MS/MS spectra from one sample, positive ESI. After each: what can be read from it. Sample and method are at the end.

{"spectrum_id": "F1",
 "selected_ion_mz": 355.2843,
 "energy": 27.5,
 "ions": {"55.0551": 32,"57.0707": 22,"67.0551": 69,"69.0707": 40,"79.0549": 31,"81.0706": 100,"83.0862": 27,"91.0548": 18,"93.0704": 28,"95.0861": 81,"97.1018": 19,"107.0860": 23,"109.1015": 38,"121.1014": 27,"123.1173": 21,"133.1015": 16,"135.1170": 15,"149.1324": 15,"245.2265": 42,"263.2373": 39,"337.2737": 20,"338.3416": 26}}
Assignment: Likely formula C21H38O4 ([M+H]+, ion C21H39O4+).
Peaks: m/z 337.2737 C21H37O3+ (loss of H2O); m/z 263.2373 C18H31O+ (loss of C3H8O3); m/z 245.2265 C18H29+ (loss of C3H10O4); m/z 149.1324 C11H17+; m/z 135.1170 C10H15+; m/z 133.1015 C10H13+; m/z 123.1173 C9H15+; m/z 121.1014 C9H13+; m/z 109.1015 C8H13+; m/z 107.0860 C8H11+; m/z 97.1018 C7H13+; m/z 95.0861 C7H11+; m/z 93.0704 C7H9+; m/z 91.0548 C7H7+; m/z 83.0862 C6H11+; m/z 81.0706 C6H9+; m/z 79.0549 C6H7+; m/z 69.0707 C5H9+; m/z 67.0551 C5H7+; m/z 57.0707 C4H9+; m/z 55.0551 C4H7+

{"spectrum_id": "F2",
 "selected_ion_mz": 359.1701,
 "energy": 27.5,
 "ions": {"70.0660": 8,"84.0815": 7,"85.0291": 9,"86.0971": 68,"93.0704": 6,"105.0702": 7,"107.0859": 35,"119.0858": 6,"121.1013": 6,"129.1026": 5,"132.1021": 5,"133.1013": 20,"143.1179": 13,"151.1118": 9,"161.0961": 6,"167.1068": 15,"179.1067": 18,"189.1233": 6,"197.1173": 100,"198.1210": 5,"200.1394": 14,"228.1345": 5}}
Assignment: Losses from the precursor: C6H10O5 to 197.1173, C6H12O6 to 179.1067. Low-mass fragments fit 161.0961 C11H13O+, 151.1118 C10H15O+, 143.1179 C7H15N2O+, 133.1013 C10H13+, 121.1013 C9H13+, 119.0858 C9H11+, 107.0859 C8H11+, 105.0702 C8H9+, 93.0704 C7H9+, 86.0971 C5H12N+, 85.0291 C4H5O2+, 84.0815 C5H10N+. Commonly read as 86.0971 (leucine or isoleucine immonium), though other structures fit. No confident formula. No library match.

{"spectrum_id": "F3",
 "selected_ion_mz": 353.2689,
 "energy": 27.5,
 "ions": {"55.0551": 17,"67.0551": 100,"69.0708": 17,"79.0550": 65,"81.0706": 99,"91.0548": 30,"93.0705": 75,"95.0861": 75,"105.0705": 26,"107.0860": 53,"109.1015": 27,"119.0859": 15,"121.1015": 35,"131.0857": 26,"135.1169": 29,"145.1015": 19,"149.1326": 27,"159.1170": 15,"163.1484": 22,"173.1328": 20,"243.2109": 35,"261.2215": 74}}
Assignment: A weak lead: MG 18:3, C21H36O4, [M+H]+.
Peaks: m/z 261.2215 C18H29O+ (loss of C3H8O3); m/z 243.2109 C18H27+ (loss of C3H10O4); m/z 173.1328 C13H17+ (loss of C8H20O4); m/z 163.1484 C12H19+ (loss of C9H18O4); m/z 159.1170 C12H15+ (loss of C9H22O4); m/z 149.1326 C11H17+; m/z 145.1015 C11H13+; m/z 135.1169 C10H15+; m/z 131.0857 C10H11+; m/z 121.1015 C9H13+; m/z 119.0859 C9H11+; m/z 109.1015 C8H13+; m/z 107.0860 C8H11+; m/z 105.0705 C8H9+; m/z 95.0861 C7H11+; m/z 93.0705 C7H9+; m/z 91.0548 C7H7+; m/z 81.0706 C6H9+; m/z 79.0550 C6H7+; m/z 69.0708 C5H9+; m/z 67.0551 C5H7+; m/z 55.0551 C4H7+

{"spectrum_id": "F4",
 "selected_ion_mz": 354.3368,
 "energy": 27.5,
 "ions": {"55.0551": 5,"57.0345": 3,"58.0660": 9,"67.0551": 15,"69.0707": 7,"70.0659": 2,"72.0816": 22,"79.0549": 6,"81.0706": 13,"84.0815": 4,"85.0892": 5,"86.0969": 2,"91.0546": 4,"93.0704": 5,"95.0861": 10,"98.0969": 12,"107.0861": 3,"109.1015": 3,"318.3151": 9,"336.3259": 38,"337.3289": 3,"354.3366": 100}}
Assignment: Likely formula C22H43NO2 ([M+H]+, ion C22H44NO2+).
Peaks: m/z 354.3366 C22H44NO2+ precursor; m/z 336.3259 C22H42NO+ (loss of H2O); m/z 109.1015 C8H13+; m/z 107.0861 C8H11+; m/z 98.0969 C6H12N+; m/z 95.0861 C7H11+; m/z 93.0704 C7H9+; m/z 91.0546 C7H7+; m/z 86.0969 C5H12N+; m/z 84.0815 C5H10N+; m/z 81.0706 C6H9+; m/z 79.0549 C6H7+; m/z 72.0816 C4H10N+; m/z 70.0659 C4H8N+; m/z 69.0707 C5H9+; m/z 67.0551 C5H7+; m/z 58.0660 C3H8N+; m/z 57.0345 C3H5O+; m/z 55.0551 C4H7+

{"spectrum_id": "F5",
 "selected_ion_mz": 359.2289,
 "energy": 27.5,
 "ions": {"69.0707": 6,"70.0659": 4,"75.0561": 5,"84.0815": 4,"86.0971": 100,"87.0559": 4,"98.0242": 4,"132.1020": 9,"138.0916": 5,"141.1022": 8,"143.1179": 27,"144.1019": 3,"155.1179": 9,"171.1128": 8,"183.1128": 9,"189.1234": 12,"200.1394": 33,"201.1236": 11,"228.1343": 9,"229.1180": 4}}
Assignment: Tentatively Asn-Leu-Ile, CCC(C)C(NC(=O)C(CC(C)C)NC(=O)C(N)CC(N)=O)C(=O)O or a related isomer (C16H30N4O5, [M+H]+). Class: Polypeptides.
Peaks: m/z 228.1343 C10H18N3O3+ (loss of C6H13NO2); m/z 201.1236 C9H17N2O3+ (loss of C7H14N2O2); m/z 200.1394 C9H18N3O2+ (loss of C7H13NO3); m/z 189.1234 C8H17N2O3+ (loss of C8H14N2O2); m/z 183.1128 C9H15N2O2+ (loss of C7H16N2O3); m/z 171.1128 C8H15N2O2+ (loss of C8H16N2O3); m/z 155.1179 C8H15N2O+; m/z 143.1179 C7H15N2O+; m/z 141.1022 C7H13N2O+; m/z 138.0916 C8H12NO+; m/z 132.1020 C6H14NO2+; m/z 87.0559 C3H7N2O+; m/z 86.0971 C5H12N+; m/z 75.0561 C2H7N2O+; m/z 69.0707 C5H9+
Chance of each structure for C16H30N4O5 [M+H]+: Asn-Ile-Ile, CCC(C)C(NC(=O)C(NC(=O)C(N)CC(N)=O)C(C)CC)C(=O)O: 0.10; Asn-Ile-Leu, CCC(C)C(NC(=O)C(N)CC(N)=O)C(=O)NC(CC(C)C)C(=O)O: 0.04; Asn-Leu-Ile, CCC(C)C(NC(=O)C(CC(C)C)NC(=O)C(N)CC(N)=O)C(=O)O: 0.04; something else: 0.82

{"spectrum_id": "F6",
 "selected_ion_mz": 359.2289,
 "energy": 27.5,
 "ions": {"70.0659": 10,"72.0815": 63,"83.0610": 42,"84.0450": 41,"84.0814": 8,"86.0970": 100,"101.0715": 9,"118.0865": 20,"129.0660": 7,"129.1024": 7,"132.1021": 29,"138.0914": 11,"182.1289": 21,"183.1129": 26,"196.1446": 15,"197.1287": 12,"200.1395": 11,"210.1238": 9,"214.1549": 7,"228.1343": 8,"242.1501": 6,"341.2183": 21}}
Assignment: Tentatively Gln-Val-Leu, CC(C)CC(NC(=O)C(NC(=O)C(N)CCC(N)=O)C(C)C)C(=O)O or a related isomer (C16H30N4O5, [M+H]+).
Peaks: m/z 341.2183 C16H29N4O4+ (loss of H2O); m/z 242.1501 C11H20N3O3+ (loss of C5H11NO2); m/z 228.1343 C10H18N3O3+ (loss of C6H13NO2); m/z 214.1549 C10H20N3O2+ (loss of C6H11NO3); m/z 210.1238 C10H16N3O2+ (loss of C6H15NO3); m/z 200.1395 C9H18N3O2+ (loss of C7H13NO3); m/z 197.1287 C10H17N2O2+ (loss of C6H14N2O3); m/z 196.1446 C10H18N3O+ (loss of C6H13NO4); m/z 183.1129 C9H15N2O2+ (loss of C7H16N2O3); m/z 182.1289 C9H16N3O+ (loss of C7H15NO4); m/z 138.0914 C8H12NO+; m/z 132.1021 C6H14NO2+; m/z 129.1024 C6H13N2O+; m/z 129.0660 C5H9N2O2+; m/z 118.0865 C5H12NO2+; m/z 101.0715 C4H9N2O+; m/z 86.0970 C5H12N+; m/z 84.0814 C5H10N+; m/z 84.0450 C4H6NO+; m/z 83.0610 C4H7N2+; m/z 72.0815 C4H10N+; m/z 70.0659 C4H8N+
Chance of each structure for C16H30N4O5 [M+H]+: Gln-Val-Leu, CC(C)CC(NC(=O)C(NC(=O)C(N)CCC(N)=O)C(C)C)C(=O)O: 0.26; Gln-Val-Ile, CCC(C)C(NC(=O)C(NC(=O)C(N)CCC(N)=O)C(C)C)C(=O)O: 0.07; something else: 0.67

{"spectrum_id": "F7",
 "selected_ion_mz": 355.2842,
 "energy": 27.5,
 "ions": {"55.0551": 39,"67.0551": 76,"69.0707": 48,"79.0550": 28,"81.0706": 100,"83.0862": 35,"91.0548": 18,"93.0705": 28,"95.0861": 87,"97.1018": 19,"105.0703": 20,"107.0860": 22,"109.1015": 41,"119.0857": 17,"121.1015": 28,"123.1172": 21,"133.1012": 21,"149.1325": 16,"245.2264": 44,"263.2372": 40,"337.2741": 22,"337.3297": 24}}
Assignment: Likely formula C21H38O4 ([M+H]+, ion C21H39O4+).
Peaks: m/z 337.2741 C21H37O3+ (loss of H2O); m/z 263.2372 C18H31O+ (loss of C3H8O3); m/z 245.2264 C18H29+ (loss of C3H10O4); m/z 149.1325 C11H17+; m/z 133.1012 C10H13+; m/z 123.1172 C9H15+; m/z 121.1015 C9H13+; m/z 119.0857 C9H11+; m/z 109.1015 C8H13+; m/z 107.0860 C8H11+; m/z 105.0703 C8H9+; m/z 97.1018 C7H13+; m/z 95.0861 C7H11+; m/z 93.0705 C7H9+; m/z 91.0548 C7H7+; m/z 83.0862 C6H11+; m/z 81.0706 C6H9+; m/z 79.0550 C6H7+; m/z 69.0707 C5H9+; m/z 67.0551 C5H7+; m/z 55.0551 C4H7+

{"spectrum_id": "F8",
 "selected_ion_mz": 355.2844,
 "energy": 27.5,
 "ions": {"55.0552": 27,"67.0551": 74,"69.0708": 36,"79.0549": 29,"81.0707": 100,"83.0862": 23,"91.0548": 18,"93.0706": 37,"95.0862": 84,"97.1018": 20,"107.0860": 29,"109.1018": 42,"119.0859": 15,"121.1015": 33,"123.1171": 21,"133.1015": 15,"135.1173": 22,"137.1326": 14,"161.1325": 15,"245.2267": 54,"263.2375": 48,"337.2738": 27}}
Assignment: Likely formula C21H38O4 ([M+H]+, ion C21H39O4+).
Peaks: m/z 337.2738 C21H37O3+ (loss of H2O); m/z 263.2375 C18H31O+ (loss of C3H8O3); m/z 245.2267 C18H29+ (loss of C3H10O4); m/z 161.1325 C12H17+ (loss of C9H22O4); m/z 137.1326 C10H17+; m/z 135.1173 C10H15+; m/z 133.1015 C10H13+; m/z 123.1171 C9H15+; m/z 121.1015 C9H13+; m/z 119.0859 C9H11+; m/z 109.1018 C8H13+; m/z 107.0860 C8H11+; m/z 97.1018 C7H13+; m/z 95.0862 C7H11+; m/z 93.0706 C7H9+; m/z 91.0548 C7H7+; m/z 83.0862 C6H11+; m/z 81.0707 C6H9+; m/z 79.0549 C6H7+; m/z 69.0708 C5H9+; m/z 67.0551 C5H7+; m/z 55.0552 C4H7+

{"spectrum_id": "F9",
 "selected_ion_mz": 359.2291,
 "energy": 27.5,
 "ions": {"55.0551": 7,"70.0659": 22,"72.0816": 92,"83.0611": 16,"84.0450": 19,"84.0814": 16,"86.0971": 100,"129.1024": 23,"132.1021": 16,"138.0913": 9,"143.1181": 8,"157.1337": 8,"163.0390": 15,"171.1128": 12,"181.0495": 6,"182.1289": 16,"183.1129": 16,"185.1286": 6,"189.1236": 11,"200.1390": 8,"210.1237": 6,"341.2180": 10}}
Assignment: Tentatively Gln-Val-Leu, CC(C)CC(NC(=O)C(NC(=O)C(N)CCC(N)=O)C(C)C)C(=O)O or a related isomer (C16H30N4O5, [M+H]+).
Peaks: m/z 210.1237 C10H16N3O2+ (loss of C6H15NO3); m/z 200.1390 C9H18N3O2+ (loss of C7H13NO3); m/z 189.1236 C8H17N2O3+ (loss of C8H14N2O2); m/z 185.1286 C9H17N2O2+ (loss of C7H14N2O3); m/z 183.1129 C9H15N2O2+ (loss of C7H16N2O3); m/z 182.1289 C9H16N3O+ (loss of C7H15NO4); m/z 181.0495 C9H9O4+ (loss of C7H22N4O); m/z 171.1128 C8H15N2O2+ (loss of C8H16N2O3); m/z 163.0390 C9H7O3+ (loss of C7H24N4O2); m/z 157.1337 C8H17N2O+; m/z 143.1181 C7H15N2O+; m/z 138.0913 C8H12NO+; m/z 132.1021 C6H14NO2+; m/z 129.1024 C6H13N2O+; m/z 86.0971 C5H12N+; m/z 84.0814 C5H10N+; m/z 84.0450 C4H6NO+; m/z 83.0611 C4H7N2+; m/z 72.0816 C4H10N+; m/z 70.0659 C4H8N+; m/z 55.0551 C4H7+
Chance of each structure for C16H30N4O5 [M+H]+: Gln-Val-Leu, CC(C)CC(NC(=O)C(NC(=O)C(N)CCC(N)=O)C(C)C)C(=O)O: 0.17; Gln-Val-Ile, CCC(C)C(NC(=O)C(NC(=O)C(N)CCC(N)=O)C(C)C)C(=O)O: 0.10; Gln-Leu-Val, CC(C)CC(NC(=O)C(N)CCC(N)=O)C(=O)NC(C(=O)O)C(C)C: 0.05; something else: 0.68

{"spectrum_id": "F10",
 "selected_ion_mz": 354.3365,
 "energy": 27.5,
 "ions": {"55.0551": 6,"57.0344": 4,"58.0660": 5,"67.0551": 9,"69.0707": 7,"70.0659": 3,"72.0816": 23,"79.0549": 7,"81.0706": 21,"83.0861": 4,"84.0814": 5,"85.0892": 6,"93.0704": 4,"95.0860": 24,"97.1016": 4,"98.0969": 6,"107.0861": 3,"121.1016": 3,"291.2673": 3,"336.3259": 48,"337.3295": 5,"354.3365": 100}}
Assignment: Likely formula C22H43NO2 ([M+H]+, ion C22H44NO2+).
Peaks: m/z 354.3365 C22H44NO2+ precursor; m/z 336.3259 C22H42NO+ (loss of H2O); m/z 121.1016 C9H13+; m/z 107.0861 C8H11+; m/z 98.0969 C6H12N+; m/z 97.1016 C7H13+; m/z 95.0860 C7H11+; m/z 93.0704 C7H9+; m/z 84.0814 C5H10N+; m/z 83.0861 C6H11+; m/z 81.0706 C6H9+; m/z 79.0549 C6H7+; m/z 72.0816 C4H10N+; m/z 70.0659 C4H8N+; m/z 69.0707 C5H9+; m/z 67.0551 C5H7+; m/z 58.0660 C3H8N+; m/z 57.0344 C3H5O+; m/z 55.0551 C4H7+

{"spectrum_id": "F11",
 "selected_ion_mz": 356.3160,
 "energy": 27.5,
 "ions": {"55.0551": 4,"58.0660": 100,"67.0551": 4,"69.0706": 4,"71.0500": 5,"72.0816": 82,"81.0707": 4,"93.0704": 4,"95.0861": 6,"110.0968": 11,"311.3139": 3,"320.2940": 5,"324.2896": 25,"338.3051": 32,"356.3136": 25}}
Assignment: Likely formula C21H41NO3 ([M+H]+, ion C21H42NO3+).
Peaks: m/z 356.3136 C21H42NO3+ precursor; m/z 338.3051 C21H40NO2+ (loss of H2O); m/z 324.2896 C20H38NO2+ (loss of CH4O); m/z 110.0968 C7H12N+; m/z 95.0861 C7H11+; m/z 81.0707 C6H9+; m/z 72.0816 C4H10N+; m/z 71.0500 C4H7O+; m/z 67.0551 C5H7+; m/z 58.0660 C3H8N+; m/z 55.0551 C4H7+

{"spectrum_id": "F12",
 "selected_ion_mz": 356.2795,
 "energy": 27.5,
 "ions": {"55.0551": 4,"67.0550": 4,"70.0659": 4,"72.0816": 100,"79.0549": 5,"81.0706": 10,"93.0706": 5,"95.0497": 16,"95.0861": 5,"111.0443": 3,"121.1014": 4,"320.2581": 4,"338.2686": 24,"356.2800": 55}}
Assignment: Likely formula C20H37NO4 ([M+H]+, ion C20H38NO4+).
Peaks: m/z 356.2800 C20H38NO4+ precursor; m/z 338.2686 C20H36NO3+ (loss of H2O); m/z 95.0861 C7H11+; m/z 95.0497 C6H7O+; m/z 93.0706 C7H9+; m/z 81.0706 C6H9+; m/z 79.0549 C6H7+; m/z 72.0816 C4H10N+; m/z 67.0550 C5H7+

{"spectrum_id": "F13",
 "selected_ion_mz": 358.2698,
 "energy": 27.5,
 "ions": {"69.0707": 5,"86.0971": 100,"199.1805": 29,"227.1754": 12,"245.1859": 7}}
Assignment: Likely formula C18H35N3O4 ([M+H]+, ion C18H36N3O4+).
Peaks: m/z 245.1859 C12H25N2O3+ (loss of C6H11NO); m/z 227.1754 C12H23N2O2+ (loss of C6H13NO2); m/z 199.1805 C11H23N2O+ (loss of C7H13NO3); m/z 86.0971 C5H12N+; m/z 69.0707 C5H9+
Chance of each structure for C18H35N3O4 [M+H]+: Leu-leu-leu, CC(C)CC(N)C(=O)NC(CC(C)C)C(=O)NC(CC(C)C)C(=O)O: 0.15; Ile-Ile-Ile, CCC(C)C(N)C(=O)NC(C(=O)NC(C(=O)O)C(C)CC)C(C)CC: 0.04; something else: 0.81

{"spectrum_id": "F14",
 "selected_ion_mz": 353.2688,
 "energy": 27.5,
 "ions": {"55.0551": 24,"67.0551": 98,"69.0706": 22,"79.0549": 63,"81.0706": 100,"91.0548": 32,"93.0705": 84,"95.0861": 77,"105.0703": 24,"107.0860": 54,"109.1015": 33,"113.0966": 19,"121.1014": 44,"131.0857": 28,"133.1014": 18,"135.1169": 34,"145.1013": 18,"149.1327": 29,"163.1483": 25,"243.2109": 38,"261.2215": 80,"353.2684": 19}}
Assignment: A weak lead: MG 18:3, C21H36O4, [M+H]+.
Peaks: m/z 353.2684 C21H37O4+ precursor; m/z 261.2215 C18H29O+ (loss of C3H8O3); m/z 243.2109 C18H27+ (loss of C3H10O4); m/z 163.1483 C12H19+ (loss of C9H18O4); m/z 149.1327 C11H17+; m/z 145.1013 C11H13+; m/z 135.1169 C10H15+; m/z 133.1014 C10H13+; m/z 131.0857 C10H11+; m/z 121.1014 C9H13+; m/z 113.0966 C7H13O+; m/z 109.1015 C8H13+; m/z 107.0860 C8H11+; m/z 105.0703 C8H9+; m/z 95.0861 C7H11+; m/z 93.0705 C7H9+; m/z 91.0548 C7H7+; m/z 81.0706 C6H9+; m/z 79.0549 C6H7+; m/z 69.0706 C5H9+; m/z 67.0551 C5H7+; m/z 55.0551 C4H7+

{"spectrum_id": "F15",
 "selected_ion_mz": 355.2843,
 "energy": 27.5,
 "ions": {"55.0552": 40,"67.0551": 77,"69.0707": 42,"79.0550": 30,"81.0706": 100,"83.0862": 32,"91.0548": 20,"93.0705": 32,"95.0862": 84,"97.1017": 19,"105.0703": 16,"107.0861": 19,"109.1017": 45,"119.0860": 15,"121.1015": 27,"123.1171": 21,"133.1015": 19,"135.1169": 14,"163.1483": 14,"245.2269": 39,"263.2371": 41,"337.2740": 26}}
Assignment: Likely formula C21H38O4 ([M+H]+, ion C21H39O4+).
Peaks: m/z 337.2740 C21H37O3+ (loss of H2O); m/z 263.2371 C18H31O+ (loss of C3H8O3); m/z 245.2269 C18H29+ (loss of C3H10O4); m/z 163.1483 C12H19+ (loss of C9H20O4); m/z 135.1169 C10H15+; m/z 133.1015 C10H13+; m/z 123.1171 C9H15+; m/z 121.1015 C9H13+; m/z 119.0860 C9H11+; m/z 109.1017 C8H13+; m/z 107.0861 C8H11+; m/z 105.0703 C8H9+; m/z 97.1017 C7H13+; m/z 95.0862 C7H11+; m/z 93.0705 C7H9+; m/z 91.0548 C7H7+; m/z 83.0862 C6H11+; m/z 81.0706 C6H9+; m/z 79.0550 C6H7+; m/z 69.0707 C5H9+; m/z 67.0551 C5H7+; m/z 55.0552 C4H7+

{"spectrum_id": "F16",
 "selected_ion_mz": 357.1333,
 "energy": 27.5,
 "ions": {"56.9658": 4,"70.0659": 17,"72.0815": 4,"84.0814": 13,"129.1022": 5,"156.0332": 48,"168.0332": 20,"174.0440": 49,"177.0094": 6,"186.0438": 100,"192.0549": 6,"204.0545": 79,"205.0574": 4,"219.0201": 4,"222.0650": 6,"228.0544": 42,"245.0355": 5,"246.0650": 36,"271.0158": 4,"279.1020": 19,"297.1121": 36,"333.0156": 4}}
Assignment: Losses from the precursor: C2H4O2 to 297.1121. Low-mass fragments fit 129.1022 C6H13N2O+, 84.0814 C5H10N+. No confident formula. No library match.

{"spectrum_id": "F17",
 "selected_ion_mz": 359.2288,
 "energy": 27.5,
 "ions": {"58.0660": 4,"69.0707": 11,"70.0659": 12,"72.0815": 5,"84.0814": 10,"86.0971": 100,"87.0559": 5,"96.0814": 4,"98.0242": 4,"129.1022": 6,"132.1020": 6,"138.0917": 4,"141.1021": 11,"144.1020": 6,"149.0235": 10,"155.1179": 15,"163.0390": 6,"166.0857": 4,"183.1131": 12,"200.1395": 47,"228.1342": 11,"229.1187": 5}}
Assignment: Tentatively Asn-Leu-Ile, CCC(C)C(NC(=O)C(CC(C)C)NC(=O)C(N)CC(N)=O)C(=O)O or a related isomer (C16H30N4O5, [M+H]+).
Peaks: m/z 229.1187 C10H17N2O4+ (loss of C6H14N2O); m/z 228.1342 C10H18N3O3+ (loss of C6H13NO2); m/z 200.1395 C9H18N3O2+ (loss of C7H13NO3); m/z 183.1131 C9H15N2O2+ (loss of C7H16N2O3); m/z 163.0390 C9H7O3+ (loss of C7H24N4O2); m/z 155.1179 C8H15N2O+; m/z 149.0235 C8H5O3+; m/z 144.1020 C7H14NO2+; m/z 141.1021 C7H13N2O+; m/z 132.1020 C6H14NO2+; m/z 129.1022 C6H13N2O+; m/z 98.0242 C4H4NO2+; m/z 96.0814 C6H10N+; m/z 87.0559 C3H7N2O+; m/z 86.0971 C5H12N+; m/z 84.0814 C5H10N+; m/z 72.0815 C4H10N+; m/z 70.0659 C4H8N+; m/z 69.0707 C5H9+

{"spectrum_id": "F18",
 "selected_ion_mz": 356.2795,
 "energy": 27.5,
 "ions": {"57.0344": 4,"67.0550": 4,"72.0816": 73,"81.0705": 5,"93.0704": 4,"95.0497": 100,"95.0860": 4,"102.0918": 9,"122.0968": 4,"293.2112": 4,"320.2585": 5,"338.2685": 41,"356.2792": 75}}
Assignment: Likely formula C20H37NO4 ([M+H]+, ion C20H38NO4+).
Peaks: m/z 356.2792 C20H38NO4+ precursor; m/z 320.2585 C20H34NO2+ (loss of 2 H2O); m/z 102.0918 C5H12NO+; m/z 95.0497 C6H7O+; m/z 81.0705 C6H9+; m/z 72.0816 C4H10N+; m/z 67.0550 C5H7+

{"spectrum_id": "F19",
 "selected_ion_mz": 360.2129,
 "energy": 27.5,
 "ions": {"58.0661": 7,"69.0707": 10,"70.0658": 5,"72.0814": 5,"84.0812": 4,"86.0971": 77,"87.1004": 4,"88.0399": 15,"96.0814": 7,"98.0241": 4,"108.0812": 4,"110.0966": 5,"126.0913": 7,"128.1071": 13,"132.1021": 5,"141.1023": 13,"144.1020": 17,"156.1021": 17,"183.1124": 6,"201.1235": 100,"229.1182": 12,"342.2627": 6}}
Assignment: Tentatively Asp-Leu-Ile, CCC(C)C(NC(=O)C(CC(C)C)NC(=O)C(N)CC(=O)O)C(=O)O or a related isomer (C16H29N3O6, [M+H]+).
Peaks: m/z 229.1182 C10H17N2O4+ (loss of C6H13NO2); m/z 201.1235 C9H17N2O3+ (loss of C7H13NO3); m/z 183.1124 C9H15N2O2+ (loss of C7H15NO4); m/z 156.1021 C8H14NO2+; m/z 144.1020 C7H14NO2+; m/z 141.1023 C7H13N2O+; m/z 132.1021 C6H14NO2+; m/z 128.1071 C7H14NO+; m/z 126.0913 C7H12NO+; m/z 110.0966 C7H12N+; m/z 108.0812 C7H10N+; m/z 98.0241 C4H4NO2+; m/z 96.0814 C6H10N+; m/z 88.0399 C3H6NO2+; m/z 86.0971 C5H12N+; m/z 72.0814 C4H10N+; m/z 70.0658 C4H8N+; m/z 69.0707 C5H9+; m/z 58.0661 C3H8N+

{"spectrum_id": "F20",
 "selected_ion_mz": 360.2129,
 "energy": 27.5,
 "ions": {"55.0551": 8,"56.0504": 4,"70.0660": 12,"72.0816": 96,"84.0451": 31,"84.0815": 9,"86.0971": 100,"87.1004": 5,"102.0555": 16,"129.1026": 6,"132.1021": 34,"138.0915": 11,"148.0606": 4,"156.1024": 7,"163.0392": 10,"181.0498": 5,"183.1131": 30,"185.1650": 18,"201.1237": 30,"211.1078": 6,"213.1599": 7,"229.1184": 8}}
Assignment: Tentatively Glu-Val-Leu, CC(C)CC(NC(=O)C(NC(=O)C(N)CCC(=O)O)C(C)C)C(=O)O or a related isomer (C16H29N3O6, [M+H]+).
Peaks: m/z 229.1184 C10H17N2O4+ (loss of C6H13NO2); m/z 213.1599 C11H21N2O2+ (loss of C5H9NO4); m/z 211.1078 C10H15N2O3+ (loss of C6H15NO3); m/z 201.1237 C9H17N2O3+ (loss of C7H13NO3); m/z 185.1650 C10H21N2O+ (loss of C6H9NO5); m/z 183.1131 C9H15N2O2+ (loss of C7H15NO4); m/z 181.0498 C9H9O4+ (loss of C7H21N3O2); m/z 163.0392 C9H7O3+ (loss of C7H23N3O3); m/z 156.1024 C8H14NO2+; m/z 138.0915 C8H12NO+; m/z 132.1021 C6H14NO2+; m/z 129.1026 C6H13N2O+; m/z 102.0555 C4H8NO2+; m/z 86.0971 C5H12N+; m/z 84.0815 C5H10N+; m/z 84.0451 C4H6NO+; m/z 72.0816 C4H10N+; m/z 70.0660 C4H8N+; m/z 55.0551 C4H7+
Chance of each structure for C16H29N3O6 [M+H]+: Glu-Val-Ile, CCC(C)C(NC(=O)C(NC(=O)C(N)CCC(=O)O)C(C)C)C(=O)O: 0.30; Glu-Val-Leu, CC(C)CC(NC(=O)C(NC(=O)C(N)CCC(=O)O)C(C)C)C(=O)O: 0.10; something else: 0.60

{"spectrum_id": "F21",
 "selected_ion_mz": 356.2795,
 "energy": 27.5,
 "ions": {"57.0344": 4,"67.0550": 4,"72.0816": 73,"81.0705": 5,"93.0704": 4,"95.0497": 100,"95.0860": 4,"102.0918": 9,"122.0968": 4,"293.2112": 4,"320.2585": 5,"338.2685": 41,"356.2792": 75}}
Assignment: Likely formula C20H37NO4 ([M+H]+, ion C20H38NO4+).
Peaks: m/z 356.2792 C20H38NO4+ precursor; m/z 320.2585 C20H34NO2+ (loss of 2 H2O); m/z 102.0918 C5H12NO+; m/z 95.0497 C6H7O+; m/z 81.0705 C6H9+; m/z 72.0816 C4H10N+; m/z 67.0550 C5H7+

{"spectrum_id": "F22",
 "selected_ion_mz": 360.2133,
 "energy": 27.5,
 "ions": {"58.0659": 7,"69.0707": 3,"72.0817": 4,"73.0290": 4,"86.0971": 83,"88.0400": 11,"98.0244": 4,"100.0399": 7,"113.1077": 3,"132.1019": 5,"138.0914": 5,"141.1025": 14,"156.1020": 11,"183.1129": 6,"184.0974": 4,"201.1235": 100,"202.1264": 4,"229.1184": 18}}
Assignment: Tentatively Asp-Leu-Ile, CCC(C)C(NC(=O)C(CC(C)C)NC(=O)C(N)CC(=O)O)C(=O)O or a related isomer (C16H29N3O6, [M+H]+).
Peaks: m/z 229.1184 C10H17N2O4+ (loss of C6H13NO2); m/z 201.1235 C9H17N2O3+ (loss of C7H13NO3); m/z 183.1129 C9H15N2O2+ (loss of C7H15NO4); m/z 156.1020 C8H14NO2+; m/z 141.1025 C7H13N2O+; m/z 138.0914 C8H12NO+; m/z 132.1019 C6H14NO2+; m/z 100.0399 C4H6NO2+; m/z 88.0400 C3H6NO2+; m/z 86.0971 C5H12N+; m/z 73.0290 C3H5O2+; m/z 58.0659 C3H8N+
